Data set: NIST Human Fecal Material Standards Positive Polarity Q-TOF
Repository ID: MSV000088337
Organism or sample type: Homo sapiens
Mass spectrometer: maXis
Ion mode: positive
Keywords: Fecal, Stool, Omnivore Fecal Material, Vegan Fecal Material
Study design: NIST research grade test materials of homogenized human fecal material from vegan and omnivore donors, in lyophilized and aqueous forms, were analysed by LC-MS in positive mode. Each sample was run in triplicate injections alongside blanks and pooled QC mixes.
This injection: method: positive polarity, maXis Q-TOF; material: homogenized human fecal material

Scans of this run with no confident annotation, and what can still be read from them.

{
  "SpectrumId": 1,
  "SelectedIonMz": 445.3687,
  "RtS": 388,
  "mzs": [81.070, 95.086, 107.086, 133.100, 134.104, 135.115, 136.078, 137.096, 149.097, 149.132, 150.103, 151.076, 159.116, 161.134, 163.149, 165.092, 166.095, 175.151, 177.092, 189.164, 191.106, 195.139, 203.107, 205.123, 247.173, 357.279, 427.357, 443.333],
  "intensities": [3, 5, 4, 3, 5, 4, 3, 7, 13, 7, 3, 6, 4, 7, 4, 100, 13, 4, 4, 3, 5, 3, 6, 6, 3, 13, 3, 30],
  "annotation": ["", "C7H11+", "C8H11+", "", "", "", "", "C9H13O+", "C10H13O+", "C11H17+", "", "C9H11O2+", "C12H15+", "C12H17+", "", "C10H13O2+", "", "", "C11H13O2+", "", "C12H15O2+", "", "C13H15O2+", "C13H17O2+", "", "C24H37O2+ loss of C5H12O", "", ""]
}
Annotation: Likely formula C29H48O3 ([M+H]+, ion C29H49O3+). Class: Prenol lipids. Confidence 0.72.
Possible structures for C29H48O3 [M+H]+ (probability): 0.06 Cc1c(C)c2c(c(C)c1O)CC(=O)C(C)(CCCC(C)CCCC(C)CCCC(C)C)O2; 0.03 Cc1c(C)c2c(c(C)c1O)CCC(C)(CCCC(C)CCCC(C)CCCC(C)C=O)O2 (in silico); 0.03 Cc1c(C)c2c(c(C)c1O)CCC(C)(C(=O)CCC(C)CCCC(C)CCCC(C)C)O2 (in silico); 0.88 something else

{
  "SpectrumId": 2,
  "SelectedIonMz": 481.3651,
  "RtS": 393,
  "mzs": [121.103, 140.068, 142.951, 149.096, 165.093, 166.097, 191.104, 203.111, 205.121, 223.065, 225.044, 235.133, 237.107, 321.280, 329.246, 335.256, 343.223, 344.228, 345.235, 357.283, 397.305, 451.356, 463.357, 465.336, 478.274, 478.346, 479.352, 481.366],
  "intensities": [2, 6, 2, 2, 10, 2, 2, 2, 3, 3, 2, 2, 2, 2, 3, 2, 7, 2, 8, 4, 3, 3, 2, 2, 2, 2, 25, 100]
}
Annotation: Losses from the precursor: CH2O to 451.356. By mass alone: 121.103 C9H13+. No formula scored well. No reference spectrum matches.

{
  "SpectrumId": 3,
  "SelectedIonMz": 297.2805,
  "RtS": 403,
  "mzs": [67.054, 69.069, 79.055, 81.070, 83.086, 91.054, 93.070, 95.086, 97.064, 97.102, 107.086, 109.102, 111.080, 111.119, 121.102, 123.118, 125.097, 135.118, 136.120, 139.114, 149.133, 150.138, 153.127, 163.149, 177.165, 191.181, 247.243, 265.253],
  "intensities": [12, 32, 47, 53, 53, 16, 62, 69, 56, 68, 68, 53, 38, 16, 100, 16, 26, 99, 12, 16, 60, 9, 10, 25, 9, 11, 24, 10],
  "annotation": ["C5H7+", "C5H9+", "C6H7+", "C6H9+", "C6H11+", "C7H7+", "C7H9+", "C7H11+", "C6H9O+", "C7H13+", "C8H11+", "C8H13+", "C7H11O+", "C8H15+", "C9H13+", "C9H15+", "C8H13O+", "C10H15+", "", "C9H15O+", "C11H17+", "", "C10H17O+", "C12H19+", "", "", "C18H31+ loss of CH6O2", "C18H33O+ loss of CH4O"]
}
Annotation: A weak lead: FA 18:1 methyl ester, C19H36O2, [M+H]+. Confidence 0.55.

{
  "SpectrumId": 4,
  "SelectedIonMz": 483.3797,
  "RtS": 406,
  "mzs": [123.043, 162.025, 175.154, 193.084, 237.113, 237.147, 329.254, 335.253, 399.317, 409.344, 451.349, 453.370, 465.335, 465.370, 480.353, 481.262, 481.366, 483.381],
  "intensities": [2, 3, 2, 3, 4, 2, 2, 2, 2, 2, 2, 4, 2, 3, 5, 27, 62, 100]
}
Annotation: Best ion formula, uncertain: C30H52NaO3+. This scan alone may not settle the call.

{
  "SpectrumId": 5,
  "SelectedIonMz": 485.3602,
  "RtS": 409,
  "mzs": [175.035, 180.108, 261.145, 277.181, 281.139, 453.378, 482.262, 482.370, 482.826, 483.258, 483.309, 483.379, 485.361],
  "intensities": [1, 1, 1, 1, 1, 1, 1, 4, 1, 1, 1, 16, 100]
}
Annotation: Ion formula C29H50NaO4+; adduct and structure open. This ion alone may not settle the call.

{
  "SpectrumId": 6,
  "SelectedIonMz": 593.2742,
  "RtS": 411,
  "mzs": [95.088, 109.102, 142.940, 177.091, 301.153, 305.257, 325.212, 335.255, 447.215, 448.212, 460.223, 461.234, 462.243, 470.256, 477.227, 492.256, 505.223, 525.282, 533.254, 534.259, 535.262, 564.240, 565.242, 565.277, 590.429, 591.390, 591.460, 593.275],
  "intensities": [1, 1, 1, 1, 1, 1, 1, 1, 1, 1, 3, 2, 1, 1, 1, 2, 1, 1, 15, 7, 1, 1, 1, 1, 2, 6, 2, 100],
  "annotation": ["C7H11+", "C8H13+", "", "", "C11H25O9+", "", "C20H30NaO2+", "", "C26H32NaO5+", "", "", "", "", "", "", "", "", "", "C30H38NaO7+ loss of C2H4O2", "", "", "", "C30H38NaO9+ loss of C2H4", "C31H42NaO8+ loss of CO", "", "", "", "precursor"]
}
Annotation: Best ion formula, uncertain: C32H42NaO9+. Confidence 0.77.

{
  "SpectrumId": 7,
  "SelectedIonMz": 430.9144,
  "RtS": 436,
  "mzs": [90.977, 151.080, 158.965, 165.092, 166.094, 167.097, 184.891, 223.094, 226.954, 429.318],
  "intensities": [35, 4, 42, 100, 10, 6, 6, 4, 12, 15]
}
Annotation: Reads as salt cluster ion (C6O6F9Na4+). Confidence 0.85.

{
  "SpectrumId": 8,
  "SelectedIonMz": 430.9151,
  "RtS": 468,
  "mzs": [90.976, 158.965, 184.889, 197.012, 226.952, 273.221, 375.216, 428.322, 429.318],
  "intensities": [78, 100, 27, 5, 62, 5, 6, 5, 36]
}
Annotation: Reads as salt cluster ion (C6H6O12Na7+). Confidence 0.84.

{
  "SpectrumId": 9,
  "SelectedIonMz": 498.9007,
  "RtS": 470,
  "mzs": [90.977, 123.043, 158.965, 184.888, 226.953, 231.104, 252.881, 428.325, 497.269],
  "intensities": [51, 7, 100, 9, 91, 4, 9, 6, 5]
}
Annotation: Reads as salt cluster ion (C7H3O10F6Na6+). Confidence 0.96.

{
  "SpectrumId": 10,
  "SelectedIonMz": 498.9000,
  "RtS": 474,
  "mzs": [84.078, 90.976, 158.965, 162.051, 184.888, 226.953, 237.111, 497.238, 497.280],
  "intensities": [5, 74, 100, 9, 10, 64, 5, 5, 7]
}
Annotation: Reads as inorganic or metal-containing ion. Confidence 0.80.

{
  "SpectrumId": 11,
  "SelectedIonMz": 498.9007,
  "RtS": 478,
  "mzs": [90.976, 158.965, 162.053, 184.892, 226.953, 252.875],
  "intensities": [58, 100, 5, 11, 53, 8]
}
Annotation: Reads as salt cluster ion (C7H3O10F6Na6+). Confidence 0.96.

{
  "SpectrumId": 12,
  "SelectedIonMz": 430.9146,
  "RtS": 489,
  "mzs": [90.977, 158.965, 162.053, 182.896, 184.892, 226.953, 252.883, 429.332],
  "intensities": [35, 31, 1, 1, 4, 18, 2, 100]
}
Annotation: Reads as inorganic or metal-containing ion. This scan alone may not settle the call. Confidence 0.71.

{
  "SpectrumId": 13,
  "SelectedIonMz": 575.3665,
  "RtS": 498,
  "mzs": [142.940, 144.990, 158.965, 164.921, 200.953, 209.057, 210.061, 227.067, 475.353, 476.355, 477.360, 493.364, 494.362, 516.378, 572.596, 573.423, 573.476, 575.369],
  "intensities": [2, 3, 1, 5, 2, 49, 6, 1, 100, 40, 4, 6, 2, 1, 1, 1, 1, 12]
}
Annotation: Tentative formulas, best first: C29H56N2O5PS+ 0.77. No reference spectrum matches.

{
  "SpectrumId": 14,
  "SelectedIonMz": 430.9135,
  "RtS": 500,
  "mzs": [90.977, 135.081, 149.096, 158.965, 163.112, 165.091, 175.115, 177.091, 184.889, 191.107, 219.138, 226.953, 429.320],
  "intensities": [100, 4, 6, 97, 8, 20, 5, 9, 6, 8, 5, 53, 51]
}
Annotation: Reads as salt cluster ion (C6H6O12Na7+). Confidence 0.84.

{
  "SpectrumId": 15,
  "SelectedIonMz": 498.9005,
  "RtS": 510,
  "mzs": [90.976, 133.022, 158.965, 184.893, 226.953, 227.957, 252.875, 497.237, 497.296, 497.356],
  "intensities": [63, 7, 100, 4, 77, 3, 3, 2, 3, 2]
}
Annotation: Reads as salt cluster ion (C7H3O10F6Na6+). Confidence 0.96.

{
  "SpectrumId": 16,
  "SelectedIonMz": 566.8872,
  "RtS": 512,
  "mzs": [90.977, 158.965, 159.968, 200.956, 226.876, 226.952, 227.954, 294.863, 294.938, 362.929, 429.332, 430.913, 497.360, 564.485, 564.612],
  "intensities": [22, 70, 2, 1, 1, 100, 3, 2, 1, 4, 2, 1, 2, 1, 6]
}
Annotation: Reads as inorganic or metal-containing ion. Confidence 0.80.

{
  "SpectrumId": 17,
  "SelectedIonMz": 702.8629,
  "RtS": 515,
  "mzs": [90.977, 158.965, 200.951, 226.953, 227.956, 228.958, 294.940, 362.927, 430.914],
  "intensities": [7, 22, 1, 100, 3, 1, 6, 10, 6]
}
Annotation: Reads as salt cluster ion (C7H14O21P2Na9+). Confidence 0.82.

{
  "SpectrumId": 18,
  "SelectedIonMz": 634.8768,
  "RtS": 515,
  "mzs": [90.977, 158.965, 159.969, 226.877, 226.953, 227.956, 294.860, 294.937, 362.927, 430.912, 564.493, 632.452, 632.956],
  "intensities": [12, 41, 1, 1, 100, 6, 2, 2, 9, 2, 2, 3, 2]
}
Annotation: Reads as inorganic or metal-containing ion. Confidence 0.80.

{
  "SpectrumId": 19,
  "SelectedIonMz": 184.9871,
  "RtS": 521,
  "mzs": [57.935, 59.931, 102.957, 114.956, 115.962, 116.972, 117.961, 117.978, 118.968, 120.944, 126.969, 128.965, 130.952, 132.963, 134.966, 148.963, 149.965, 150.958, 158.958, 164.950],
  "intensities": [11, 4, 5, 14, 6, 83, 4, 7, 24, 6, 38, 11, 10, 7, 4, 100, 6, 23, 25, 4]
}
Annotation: Reads as inorganic or metal-containing ion. Confidence 0.80.

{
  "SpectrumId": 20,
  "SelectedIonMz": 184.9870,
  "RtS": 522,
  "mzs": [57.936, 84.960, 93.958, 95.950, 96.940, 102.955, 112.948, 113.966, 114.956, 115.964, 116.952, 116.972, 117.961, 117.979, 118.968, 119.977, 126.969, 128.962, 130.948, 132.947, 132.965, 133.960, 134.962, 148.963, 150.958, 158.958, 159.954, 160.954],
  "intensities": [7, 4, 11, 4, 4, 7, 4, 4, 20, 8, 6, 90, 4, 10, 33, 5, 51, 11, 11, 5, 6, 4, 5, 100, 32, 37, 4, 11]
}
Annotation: Reads as inorganic or metal-containing ion. Confidence 0.80.
